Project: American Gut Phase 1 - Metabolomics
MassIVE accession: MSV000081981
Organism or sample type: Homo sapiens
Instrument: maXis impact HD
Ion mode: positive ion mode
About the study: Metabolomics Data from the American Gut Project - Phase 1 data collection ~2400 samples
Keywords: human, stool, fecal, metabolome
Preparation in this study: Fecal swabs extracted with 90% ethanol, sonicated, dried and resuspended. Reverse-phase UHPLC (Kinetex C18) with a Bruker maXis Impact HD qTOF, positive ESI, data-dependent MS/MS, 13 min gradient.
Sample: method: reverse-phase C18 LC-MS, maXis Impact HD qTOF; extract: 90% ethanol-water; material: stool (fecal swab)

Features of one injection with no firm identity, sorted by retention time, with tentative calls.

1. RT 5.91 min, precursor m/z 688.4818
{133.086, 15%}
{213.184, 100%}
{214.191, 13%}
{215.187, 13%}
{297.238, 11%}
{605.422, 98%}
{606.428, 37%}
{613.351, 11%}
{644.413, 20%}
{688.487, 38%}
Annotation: Fragments with one fitting formula: 133.086 C6H13O3+. No confident formula. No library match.

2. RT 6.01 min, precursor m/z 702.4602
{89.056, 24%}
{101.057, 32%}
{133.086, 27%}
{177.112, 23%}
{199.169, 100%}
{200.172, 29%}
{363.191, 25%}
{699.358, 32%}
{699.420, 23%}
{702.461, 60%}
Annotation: Best ion formula, uncertain: C33H68NO14+. This scan alone may not settle the call.

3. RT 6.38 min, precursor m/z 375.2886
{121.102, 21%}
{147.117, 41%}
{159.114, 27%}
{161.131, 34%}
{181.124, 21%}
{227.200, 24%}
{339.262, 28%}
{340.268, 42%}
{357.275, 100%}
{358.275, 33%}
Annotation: Composition C24H39O3+; not identified further.

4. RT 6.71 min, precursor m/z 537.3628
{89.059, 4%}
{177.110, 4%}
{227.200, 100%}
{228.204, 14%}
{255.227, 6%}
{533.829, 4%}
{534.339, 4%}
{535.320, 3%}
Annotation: Likely formula C27H52O10 ([M+H]+, ion C27H53O10+).
Structure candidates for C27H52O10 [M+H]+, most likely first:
CCCCCCCCCCCC(=O)OCCOCCOCCOCCOCCOCCOCCC(=O)O 24%
CCCCCCCCCCCC(=O)OCCOCCOCCOCCOCCOCCOCC(=O)OC 14%
CCCCCCCCCCCC(=O)OCCOCCC(OCCO)C1OCC(OCCO)C1OCCO 3%
not listed 59%
Peak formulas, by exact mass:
m/z 89.059 C4H9O2+
m/z 227.200 C14H27O2+

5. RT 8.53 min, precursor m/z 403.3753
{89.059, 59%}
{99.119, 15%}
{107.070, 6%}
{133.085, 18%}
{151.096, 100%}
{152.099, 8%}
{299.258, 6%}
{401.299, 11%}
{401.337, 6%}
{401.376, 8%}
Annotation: Likely formula C24H50O4 ([M+H]+, ion C24H51O4+). This scan alone may not settle the call.
Structure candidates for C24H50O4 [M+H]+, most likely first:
2-[2-(2-octadecoxyethoxy)ethoxy]ethanol, CCCCCCCCCCCCCCCCCCOCCOCCOCCO 31%
not listed 69%
Peak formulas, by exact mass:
m/z 107.070 C4H11O3+
m/z 151.096 C6H15O4+

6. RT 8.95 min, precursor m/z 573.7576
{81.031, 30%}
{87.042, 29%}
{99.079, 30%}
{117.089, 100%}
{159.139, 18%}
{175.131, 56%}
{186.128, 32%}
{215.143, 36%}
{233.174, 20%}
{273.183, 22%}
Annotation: No confident formula. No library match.

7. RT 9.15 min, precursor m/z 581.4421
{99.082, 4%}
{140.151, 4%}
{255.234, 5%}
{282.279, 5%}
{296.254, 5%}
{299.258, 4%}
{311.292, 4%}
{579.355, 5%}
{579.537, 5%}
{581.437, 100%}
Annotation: Best ion formula, uncertain: C32H62NaO7+. Another ion of the same compound would help confirm this.

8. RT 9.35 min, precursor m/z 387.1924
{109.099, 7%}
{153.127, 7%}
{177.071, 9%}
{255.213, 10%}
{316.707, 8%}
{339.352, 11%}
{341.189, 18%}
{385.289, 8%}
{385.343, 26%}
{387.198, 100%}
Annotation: Fragments with one fitting formula: 153.127 C10H17O+. No confident formula. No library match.

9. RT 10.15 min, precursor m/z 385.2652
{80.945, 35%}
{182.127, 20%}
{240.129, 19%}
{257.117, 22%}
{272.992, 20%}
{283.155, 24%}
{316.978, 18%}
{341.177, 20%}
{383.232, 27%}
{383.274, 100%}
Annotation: Best ion formula, uncertain: C27H33N2+. This scan alone may not settle the call. Much of the strong signal is not assigned to this ion.
